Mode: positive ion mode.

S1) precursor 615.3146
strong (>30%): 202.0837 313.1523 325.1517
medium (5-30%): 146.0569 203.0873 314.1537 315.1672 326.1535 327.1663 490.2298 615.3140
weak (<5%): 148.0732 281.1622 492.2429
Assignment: [M+Na]+ of C33H44N4O6, probably Urobilinogen, CCC1=C(C)C(Cc2[nH]c(Cc3[nH]c(CC4NC(=O)C(C)=C4CC)c(C)c3CCC(=O)O)c(CCC(=O)O)c2C)NC1=O. Likely class: Tetrapyrroles and derivatives. Estimated probability 0.71. Observed at 164 s.
Possible structures for C33H44N4O6 [M+Na]+ (probability): 71% Urobilinogen, CCC1=C(C)C(Cc2[nH]c(Cc3[nH]c(CC4NC(=O)C(C)=C4CC)c(C)c3CCC(=O)O)c(CCC(=O)O)c2C)NC1=O | 8% CCC1=C(C)C(Cc2[nH]c(Cc3[nH]c(CC4NC(=O)C(CC)=C4C)c(C)c3CCC(=O)O)c(CCC(=O)O)c2C)NC1=O | 21% none of these
Fragment ions: 148.0732 C7H11NNaO+ | 202.0837 C10H13NNaO2+ | 490.2298 C26H33N3NaO5+ | 615.3140 precursor

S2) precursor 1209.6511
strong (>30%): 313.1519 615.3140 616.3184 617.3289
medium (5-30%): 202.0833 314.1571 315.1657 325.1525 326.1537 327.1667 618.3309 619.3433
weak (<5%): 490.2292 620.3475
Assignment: Ion formula probably C66H88N8NaO12+. What was isolated is the M+2 isotope of that ion. Observed at 167 s.

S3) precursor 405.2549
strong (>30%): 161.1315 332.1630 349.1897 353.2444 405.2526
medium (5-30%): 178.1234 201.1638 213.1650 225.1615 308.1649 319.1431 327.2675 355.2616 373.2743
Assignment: Formula: undetermined. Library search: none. Observed at 168 s.

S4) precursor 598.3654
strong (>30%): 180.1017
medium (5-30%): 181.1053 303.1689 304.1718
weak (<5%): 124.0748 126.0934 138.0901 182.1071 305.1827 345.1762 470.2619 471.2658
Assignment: Tentative formulas, best first: C28H53N3NaO9+ (89% of fragment height). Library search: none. Observed at 169 s.

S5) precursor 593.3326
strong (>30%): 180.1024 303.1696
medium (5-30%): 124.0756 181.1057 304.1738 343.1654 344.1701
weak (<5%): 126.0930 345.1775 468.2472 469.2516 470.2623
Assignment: [M+H]+ of C33H44N4O6; best candidate, uncertain: Urobilinogen, CCC1=C(C)C(Cc2[nH]c(Cc3[nH]c(CC4NC(=O)C(C)=C4CC)c(C)c3CCC(=O)O)c(CCC(=O)O)c2C)NC1=O. Estimated probability 0.65. Observed at 169 s.
Possible structures for C33H44N4O6 [M+H]+ (probability): 65% Urobilinogen, CCC1=C(C)C(Cc2[nH]c(Cc3[nH]c(CC4NC(=O)C(C)=C4CC)c(C)c3CCC(=O)O)c(CCC(=O)O)c2C)NC1=O | 6% CCC1=C(C)C(Cc2[nH]c(Cc3[nH]c(CC4NC(=O)C(CC)=C4C)c(C)c3CCC(=O)O)c(CCC(=O)O)c2C)NC1=O | 29% none of these
Fragment ions: 124.0756 C7H10NO+ | 180.1024 C10H14NO2+ | 303.1696 C17H23N2O3+ | 343.1654 C19H23N2O4+

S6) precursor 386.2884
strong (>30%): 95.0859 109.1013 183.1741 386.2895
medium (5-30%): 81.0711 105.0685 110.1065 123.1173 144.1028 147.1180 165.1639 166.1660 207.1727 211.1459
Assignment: Ion formula probably C21H40NO5+. Estimated probability 0.66. Observed at 171 s.
Fragment ions: 95.0859 C7H11+ | 109.1013 C8H13+ | 123.1173 C9H15+ | 144.1028 C7H14NO2+ | 165.1639 C12H21+ | 183.1741 C12H23O+ | 386.2895 precursor

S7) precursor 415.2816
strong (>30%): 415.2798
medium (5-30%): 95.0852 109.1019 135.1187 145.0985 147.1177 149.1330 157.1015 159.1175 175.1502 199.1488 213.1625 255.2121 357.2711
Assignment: Ion C24H40NaO4+, likely [M+Na]+ of C24H40O4; structure open. Likely class: Steroids and steroid derivatives. Estimated probability 0.76. Observed at 173 s.
Possible structures for C24H40O4 [M+Na]+ (probability): 15% COC(=O)CC(C)C1CCC2C3C(O)CC4CC(O)CCC4(C)C3CCC12C | 5% Deoxycholic acid, CC(CCC(=O)O)C1CCC2C3CCC4CC(O)CCC4(C)C3CC(O)C12C | 5% ChenoDeoxyCholic acid, CC(CCC(=O)O)C1CCC2C3C(O)CC4CC(O)CCC4(C)C3CCC12C | 75% none of these
Fragment ions: 95.0852 C7H11+ | 109.1019 C8H13+ | 147.1177 C11H15+ | 149.1330 C11H17+ | 157.1015 C12H13+ | 159.1175 C12H15+ | 199.1488 C15H19+ | 255.2121 C19H27+ | 415.2798 precursor

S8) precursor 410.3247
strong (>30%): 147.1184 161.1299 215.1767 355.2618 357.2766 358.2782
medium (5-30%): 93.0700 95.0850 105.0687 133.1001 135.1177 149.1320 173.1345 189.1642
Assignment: Ion formula C24H44NO4+; adduct and structure open. A better scan would help confirm this. Some main peaks are unassigned, so the spectrum may be mixed. Observed at 175 s.

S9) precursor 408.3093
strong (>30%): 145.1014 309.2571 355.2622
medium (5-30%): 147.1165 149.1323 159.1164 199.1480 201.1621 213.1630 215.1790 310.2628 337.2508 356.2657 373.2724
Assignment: [M+NH4]+ of C24H38O4; best candidate, uncertain: 12-Ketolithocholic acid, CC(CCC(=O)O)C1CCC2C3CCC4CC(O)CCC4(C)C3CC(=O)C12C. Likely class: Steroids and steroid derivatives. Estimated probability 0.56. Observed at 180 s.
Possible structures for C24H38O4 [M+NH4]+ (probability): 56% 12-Ketolithocholic acid, CC(CCC(=O)O)C1CCC2C3CCC4CC(O)CCC4(C)C3CC(=O)C12C | 7% 7beta-Hydroxy-12-oxo-5beta-cholan-24-oic Acid, CC(CCC(=O)O)C1CCC2C3C(O)CC4CCCCC4(C)C3CC(=O)C12C | 6% 3a,7k-chenodeoxy-cholic-acid, CC(CCC(=O)O)C1CCC2C3C(=O)CC4CC(O)CCC4(C)C3CCC12C | 31% none of these
Fragment ions: 145.1014 C11H13+ | 147.1165 C11H15+ | 149.1323 C11H17+ | 159.1164 C12H15+ | 199.1480 C15H19+ | 213.1630 C16H21+ | 215.1790 C16H23+ | 309.2571 C23H33+ | 337.2508 C24H33O+ | 355.2622 C24H35O2+ | 373.2724 C24H37O3+

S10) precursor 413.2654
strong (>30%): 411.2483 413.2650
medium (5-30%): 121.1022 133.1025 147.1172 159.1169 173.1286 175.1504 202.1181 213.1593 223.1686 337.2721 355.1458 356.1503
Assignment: Ion C24H38NaO4+, likely [M+Na]+ of C24H38O4; structure open. Observed at 181 s.

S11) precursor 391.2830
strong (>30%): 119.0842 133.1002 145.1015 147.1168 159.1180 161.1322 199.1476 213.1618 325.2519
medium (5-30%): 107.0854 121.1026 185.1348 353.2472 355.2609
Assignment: Likely 12-Ketolithocholic acid, CC(CCC(=O)O)C1CCC2C3CCC4CC(O)CCC4(C)C3CC(=O)C12C or a close isomer (C24H38O4, [M+H]+). Estimated probability 0.87. Observed at 183 s.
Possible structures for C24H38O4 [M+H]+ (probability): 50% 12-Ketolithocholic acid, CC(CCC(=O)O)C1CCC2C3CCC4CC(O)CCC4(C)C3CC(=O)C12C | 4% 7beta-Hydroxy-12-oxo-5beta-cholan-24-oic Acid, CC(CCC(=O)O)C1CCC2C3C(O)CC4CCCCC4(C)C3CC(=O)C12C | 46% none of these
Fragment ions: 107.0854 C8H11+ | 133.1002 C10H13+ | 145.1015 C11H13+ | 147.1168 C11H15+ | 161.1322 C12H17+ | 199.1476 C15H19+ | 325.2519 C23H33O+ | 355.2609 C24H35O2+

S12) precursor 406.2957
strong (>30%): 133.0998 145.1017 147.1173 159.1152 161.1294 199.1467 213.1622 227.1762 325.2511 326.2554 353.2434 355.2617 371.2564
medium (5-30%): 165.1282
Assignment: Ion formula C24H40NO4+; adduct and structure open. A better scan would help confirm this. Observed at 183 s.

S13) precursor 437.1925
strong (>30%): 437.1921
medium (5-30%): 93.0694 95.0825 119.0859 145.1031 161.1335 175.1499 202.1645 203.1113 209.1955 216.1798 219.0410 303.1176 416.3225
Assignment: Ion formula probably C24H30NaO6+. A better scan would help confirm this. Observed at 186 s.

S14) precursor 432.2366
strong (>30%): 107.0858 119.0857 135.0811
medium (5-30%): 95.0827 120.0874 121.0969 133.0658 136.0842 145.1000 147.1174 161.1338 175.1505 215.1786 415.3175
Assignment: Ion formula probably C24H34NO6+. Estimated probability 0.89. Observed at 186 s.
Fragment ions: 107.0858 C8H11+ | 119.0857 C9H11+ | 135.0811 C9H11O+ | 147.1174 C11H15+ | 215.1786 C16H23+

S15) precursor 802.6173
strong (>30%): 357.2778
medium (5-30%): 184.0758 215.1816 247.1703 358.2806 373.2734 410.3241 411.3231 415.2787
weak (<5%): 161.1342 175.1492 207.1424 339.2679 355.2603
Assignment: Tentatively Deoxycholic acid, CC(CCC(=O)O)C1CCC2C3CCC4CC(O)CCC4(C)C3CC(O)C12C or a related isomer (C24H40O4, [2M+NH4]+). Likely class: Steroids and steroid derivatives. Another ion of the same compound would help confirm this. Estimated probability 0.52. Observed at 189 s.
Fragment ions: 184.0758 C12H10NO+ | 247.1703 C16H23O2+ | 339.2679 C24H35O+ | 357.2778 C24H37O2+ | 373.2734 C24H37O3+ | 410.3241 C24H44NO4+

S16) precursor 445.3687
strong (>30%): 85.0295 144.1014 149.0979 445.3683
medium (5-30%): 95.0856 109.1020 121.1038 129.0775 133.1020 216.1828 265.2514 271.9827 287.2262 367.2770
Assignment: Fragments with one fitting formula: 133.1020 C10H13+, 109.1020 C8H13+, 95.0856 C7H11+. Formula: undetermined. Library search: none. Observed at 191 s.

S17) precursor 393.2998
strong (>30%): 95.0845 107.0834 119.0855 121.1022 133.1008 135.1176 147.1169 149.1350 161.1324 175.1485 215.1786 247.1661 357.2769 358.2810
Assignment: Tentatively Deoxycholic acid, CC(CCC(=O)O)C1CCC2C3CCC4CC(O)CCC4(C)C3CC(O)C12C or a related isomer (C24H40O4, [M+H]+). Likely class: Steroids and steroid derivatives. Estimated probability 0.57. Observed at 196 s.
Possible structures (probability): 22% Deoxycholic acid, CC(CCC(=O)O)C1CCC2C3CCC4CC(O)CCC4(C)C3CC(O)C12C as [M+H]+ | 14% Isodeoxycholic acid, CC(CCC(=O)O)C1CCC2C3C(O)CC4CCCCC4(C)C3CC(O)C12C as [M+H]+ | 6% CC(CCC(=O)O)C1CCC(C)C2C(O)CC3CC(O)CCC3(C)C2CC(O)C1 as [M+H-H2O]+ | 4% Hyodeoxycholic acid, CC(CCC(=O)O)C1CCC2C3CC(O)C4CC(O)CCC4(C)C3CCC12C as [M+H]+ | 54% none of these
Fragment ions: 95.0845 C7H11+ | 119.0855 C9H11+ | 133.1008 C10H13+ | 135.1176 C10H15+ | 147.1169 C11H15+ | 161.1324 C12H17+ | 175.1485 C13H19+ | 215.1786 C16H23+ | 357.2769 C24H37O2+

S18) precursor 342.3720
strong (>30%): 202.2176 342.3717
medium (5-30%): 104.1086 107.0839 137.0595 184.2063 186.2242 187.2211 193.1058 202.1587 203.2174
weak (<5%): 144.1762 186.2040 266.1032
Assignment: Ion formula probably C22H48NO+. A better scan would help confirm this. Observed at 199 s.

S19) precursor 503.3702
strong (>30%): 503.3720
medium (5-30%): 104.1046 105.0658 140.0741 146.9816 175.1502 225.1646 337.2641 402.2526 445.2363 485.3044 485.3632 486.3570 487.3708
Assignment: Ion formula probably C31H51O5+. Observed at 202 s.

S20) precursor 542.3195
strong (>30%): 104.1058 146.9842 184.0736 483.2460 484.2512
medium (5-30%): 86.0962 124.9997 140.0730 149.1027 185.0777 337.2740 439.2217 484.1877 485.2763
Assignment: Likely the lipid LPC 18:2 (C26H50NO7P, [M+Na]+). Estimated probability 0.75. Observed at 205 s.
Fragment ions: 86.0962 C5H12N+ | 146.9842 C4H4O4P+ | 337.2740 C21H37O3+ | 439.2217 C21H37NaO6P+ | 483.2460 C23H41NaO7P+

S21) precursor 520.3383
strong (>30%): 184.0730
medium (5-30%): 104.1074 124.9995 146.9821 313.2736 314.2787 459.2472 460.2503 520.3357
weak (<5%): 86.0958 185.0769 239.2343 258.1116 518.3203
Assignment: A weak lead: LPC 18:2, C26H50NO7P, [M+H]+. Estimated probability 0.53. Observed at 208 s.
Fragment ions: 104.1074 C5H14NO+ | 124.9995 C2H6O4P+ | 184.0730 C5H15NO4P+ | 313.2736 C19H37O3+ | 520.3357 precursor

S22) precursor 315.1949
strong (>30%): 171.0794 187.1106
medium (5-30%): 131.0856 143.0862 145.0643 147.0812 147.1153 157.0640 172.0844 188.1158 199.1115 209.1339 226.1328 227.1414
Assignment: [M+H]+ of C20H26O3; best candidate, uncertain: CC(C)c1ccc2c(c1)C(=O)CC1C(C)(C(=O)O)CCCC21C. Likely class: Prenol lipids. Estimated probability 0.53. Observed at 212 s.
Possible structures for C20H26O3 [M+H]+ (probability): 53% CC(C)c1ccc2c(c1)C(=O)CC1C(C)(C(=O)O)CCCC21C | 47% none of these
Fragment ions: 131.0856 C10H11+ | 143.0862 C11H11+ | 145.0643 C10H9O+ | 147.0812 C10H11O+ | 157.0640 C11H9O+ | 171.0794 C12H11O+ | 187.1106 C13H15O+ | 199.1115 C14H15O+

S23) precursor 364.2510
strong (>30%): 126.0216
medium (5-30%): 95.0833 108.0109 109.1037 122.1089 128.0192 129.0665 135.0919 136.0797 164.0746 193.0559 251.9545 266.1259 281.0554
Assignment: Likely Tau-C16:0, CCCCCCCCCCCCCCCC(=O)NCCS(=O)(=O)O or a close isomer (C18H37NO4S, [M+H]+). Likely class: Fatty Acyls. Estimated probability 0.80. Observed at 213 s.
Possible structures for C18H37NO4S [M+H]+ (probability): 44% Tau-C16:0, CCCCCCCCCCCCCCCC(=O)NCCS(=O)(=O)O | 56% none of these
Fragment ions: 108.0109 C2H6NO2S+ | 126.0216 C2H8NO3S+ | 136.0797 C5H14NOS+ | 164.0746 C6H14NO2S+

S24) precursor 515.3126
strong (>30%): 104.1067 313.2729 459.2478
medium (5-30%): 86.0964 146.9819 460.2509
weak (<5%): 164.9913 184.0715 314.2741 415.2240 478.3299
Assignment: Fragments with one fitting formula: 104.1067 C5H14NO+, 86.0964 C5H12N+. Commonly read as 104.1067 (choline), though other structures fit. Formula: undetermined. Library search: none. Observed at 218 s.

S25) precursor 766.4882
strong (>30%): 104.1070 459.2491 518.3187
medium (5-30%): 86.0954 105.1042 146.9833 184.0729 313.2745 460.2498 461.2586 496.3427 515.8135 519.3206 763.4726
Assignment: Fragments with one fitting formula: 104.1070 C5H14NO+, 86.0954 C5H12N+. Commonly read as 104.1070 (choline), though other structures fit. Formula: undetermined. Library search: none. Observed at 218 s.

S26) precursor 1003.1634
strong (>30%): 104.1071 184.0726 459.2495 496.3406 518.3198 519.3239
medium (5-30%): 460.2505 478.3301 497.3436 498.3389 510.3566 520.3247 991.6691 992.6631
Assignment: Fragments with one fitting formula: 104.1071 C5H14NO+. Commonly read as 104.1071 (choline), though other structures fit. Formula: undetermined. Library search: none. Observed at 218 s.

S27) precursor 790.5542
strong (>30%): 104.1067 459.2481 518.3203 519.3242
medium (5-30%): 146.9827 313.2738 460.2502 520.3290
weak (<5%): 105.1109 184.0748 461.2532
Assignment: A weak lead: PC 34:2;O2, C42H80NO10P, [M+H]+. A better scan would help confirm this. Estimated probability 0.58. Observed at 219 s.
Fragment ions: 104.1067 C5H14NO+ | 313.2738 C19H37O3+ | 459.2481 C23H40O7P+

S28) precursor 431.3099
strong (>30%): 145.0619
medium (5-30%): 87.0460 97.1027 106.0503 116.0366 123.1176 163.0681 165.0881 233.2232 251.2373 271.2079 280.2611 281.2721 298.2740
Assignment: Ion formula C22H43N2O6+; adduct and structure open. A better scan would help confirm this. Observed at 223 s.

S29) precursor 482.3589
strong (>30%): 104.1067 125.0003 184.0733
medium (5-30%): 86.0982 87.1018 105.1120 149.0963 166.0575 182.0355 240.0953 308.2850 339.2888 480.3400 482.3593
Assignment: Ion formula probably C24H53NO6P+. Another ion of the same compound would help confirm this. Estimated probability 0.78. Observed at 226 s.
Fragment ions: 104.1067 C5H14NO+ | 125.0003 C2H6O4P+ | 149.0963 C10H13O+ | 184.0733 C5H15NO4P+ | 339.2888 C21H39O3+ | 482.3593 precursor

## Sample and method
Organism: Mus musculus
MS platform: impact
Genotype: ApoE knockout
Material: feces
Study: ApoE-Knockout Mice Hypoxia Antibiotics
Accession: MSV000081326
